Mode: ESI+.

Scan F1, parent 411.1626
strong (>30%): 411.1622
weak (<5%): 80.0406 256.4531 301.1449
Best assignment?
The ion is C18H28NaO9+. This ion alone may not settle the call. It comes off at 720 s.

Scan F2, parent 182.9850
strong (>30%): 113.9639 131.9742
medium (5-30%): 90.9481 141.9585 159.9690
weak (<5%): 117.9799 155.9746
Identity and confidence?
Likely inorganic or metal-containing ion. It comes off at 713 s.

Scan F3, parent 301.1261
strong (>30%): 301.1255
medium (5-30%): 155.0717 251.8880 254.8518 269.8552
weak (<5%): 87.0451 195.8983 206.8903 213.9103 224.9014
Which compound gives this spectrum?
Small ions: 87.0451 C4H7O2+. It comes off at 718 s.

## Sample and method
Organism: Homo sapiens
Instrument: Q Exactive
Study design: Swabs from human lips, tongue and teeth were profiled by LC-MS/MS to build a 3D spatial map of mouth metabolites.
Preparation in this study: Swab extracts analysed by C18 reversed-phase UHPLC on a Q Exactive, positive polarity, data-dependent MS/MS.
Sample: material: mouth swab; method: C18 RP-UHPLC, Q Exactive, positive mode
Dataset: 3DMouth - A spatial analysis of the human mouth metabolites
